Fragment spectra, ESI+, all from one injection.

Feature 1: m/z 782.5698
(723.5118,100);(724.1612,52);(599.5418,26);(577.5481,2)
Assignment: Tentative composition C42H82NNaO8P+. Eluted at 20.5 min.

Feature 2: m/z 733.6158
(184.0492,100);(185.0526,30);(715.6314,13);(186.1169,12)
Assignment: Tentative composition C41H84N2O6P+. The selected precursor is its M+2 isotope peak. Eluted at 20.5 min.

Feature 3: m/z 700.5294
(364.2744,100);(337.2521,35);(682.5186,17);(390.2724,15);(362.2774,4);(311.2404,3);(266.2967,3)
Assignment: Ion formula C39H75NO7P+; adduct and structure open. This scan alone may not settle the call. Eluted at 20.6 min.
Assigned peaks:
682.5186: C39H73NO6P+ (H2O lost)
337.2521: C17H38O4P+

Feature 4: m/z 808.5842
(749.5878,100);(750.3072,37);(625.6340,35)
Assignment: Ion formula C44H84NNaO8P+; adduct and structure open. This scan alone may not settle the call. Eluted at 20.7 min.
Assigned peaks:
749.5878: C43H83NaO6P+ (CHNO2 lost)

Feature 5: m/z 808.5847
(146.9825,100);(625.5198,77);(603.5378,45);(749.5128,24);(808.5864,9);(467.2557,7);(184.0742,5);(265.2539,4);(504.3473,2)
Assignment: Ion formula C44H84NNaO8P+; adduct and structure open. Eluted at 20.9 min.
Assigned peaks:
808.5864: C44H84NNaO8P+ precursor
749.5128: C41H75NaO8P+ (C3H9N lost)
603.5378: C39H71O4+
467.2557: C23H41NaO6P+
265.2539: C18H33O+
146.9825: C2H5NaO4P+

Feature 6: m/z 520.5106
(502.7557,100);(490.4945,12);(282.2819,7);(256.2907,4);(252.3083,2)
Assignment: Reads as inorganic or metal-containing ion. Eluted at 20.9 min.

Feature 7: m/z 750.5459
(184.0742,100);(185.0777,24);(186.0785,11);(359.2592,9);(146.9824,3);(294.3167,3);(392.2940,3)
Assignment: Tentative composition C43H77NO7P+. Eluted at 20.9 min.
Assigned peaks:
359.2592: C23H35O3+
184.0742: C5H15NO4P+

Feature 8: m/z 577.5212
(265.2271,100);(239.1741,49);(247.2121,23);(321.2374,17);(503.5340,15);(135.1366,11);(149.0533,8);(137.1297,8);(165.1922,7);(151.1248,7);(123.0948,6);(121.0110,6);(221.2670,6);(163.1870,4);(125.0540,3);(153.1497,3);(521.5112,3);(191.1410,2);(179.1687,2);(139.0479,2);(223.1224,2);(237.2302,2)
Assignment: Ion formula C37H69O4+; adduct and structure open. This scan alone may not settle the call. Some main peaks are unassigned, so the spectrum may be mixed. Eluted at 21.0 min.

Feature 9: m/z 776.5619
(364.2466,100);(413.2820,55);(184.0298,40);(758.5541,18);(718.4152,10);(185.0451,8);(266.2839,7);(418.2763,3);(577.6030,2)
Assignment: Tentative composition C45H79NO7P+. This scan alone may not settle the call. Eluted at 21.0 min.
Assigned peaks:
758.5541: C45H77NO6P+ (H2O lost)
413.2820: C23H42O4P+
184.0298: C8H9O3P+•

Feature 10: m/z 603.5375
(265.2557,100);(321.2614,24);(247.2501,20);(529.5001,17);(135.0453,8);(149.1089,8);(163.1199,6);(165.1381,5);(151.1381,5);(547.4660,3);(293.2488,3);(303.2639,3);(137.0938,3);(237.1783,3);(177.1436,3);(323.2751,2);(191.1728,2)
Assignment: Tentative composition C39H71O4+. Some main peaks are unassigned, so the spectrum may be mixed. Eluted at 21.1 min.

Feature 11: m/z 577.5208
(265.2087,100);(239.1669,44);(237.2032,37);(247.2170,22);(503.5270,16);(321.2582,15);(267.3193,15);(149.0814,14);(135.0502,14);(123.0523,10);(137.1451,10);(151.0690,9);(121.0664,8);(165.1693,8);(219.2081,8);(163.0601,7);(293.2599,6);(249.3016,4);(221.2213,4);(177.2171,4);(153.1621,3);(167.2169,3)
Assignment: Ion formula C37H69O4+; adduct and structure open. This scan alone may not settle the call. Some main peaks are unassigned, so the spectrum may be mixed. Eluted at 21.1 min.

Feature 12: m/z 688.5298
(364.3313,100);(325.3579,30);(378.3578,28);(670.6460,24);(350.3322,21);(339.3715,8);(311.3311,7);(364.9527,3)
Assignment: Ion formula C38H75NO7P+; adduct and structure open. This scan alone may not settle the call. Some main peaks are unassigned, so the spectrum may be mixed. Eluted at 21.1 min.

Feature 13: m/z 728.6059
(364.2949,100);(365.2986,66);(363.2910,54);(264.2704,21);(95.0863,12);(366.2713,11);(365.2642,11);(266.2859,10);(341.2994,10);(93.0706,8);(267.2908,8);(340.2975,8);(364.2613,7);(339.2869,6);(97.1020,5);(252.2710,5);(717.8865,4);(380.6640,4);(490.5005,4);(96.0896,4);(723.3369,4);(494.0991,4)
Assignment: Tentative composition C42H82NO8+. Eluted at 21.2 min.

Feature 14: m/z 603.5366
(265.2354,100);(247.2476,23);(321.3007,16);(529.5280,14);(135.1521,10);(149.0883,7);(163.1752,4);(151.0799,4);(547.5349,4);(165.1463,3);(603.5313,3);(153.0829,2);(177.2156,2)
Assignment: Tentative composition C39H71O4+. This scan alone may not settle the call. Some main peaks are unassigned, so the spectrum may be mixed. Eluted at 21.2 min.

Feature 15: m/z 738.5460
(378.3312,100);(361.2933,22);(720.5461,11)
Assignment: Tentative composition C42H77NO7P+. Eluted at 21.3 min.

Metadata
Organism or sample type: Homo sapiens
Acquired on: LTQ Orbitrap Velos
Time: 48 h
Treatment: viral protein orf9b plasmid
Strain: HEK293T
Material: cells
Title: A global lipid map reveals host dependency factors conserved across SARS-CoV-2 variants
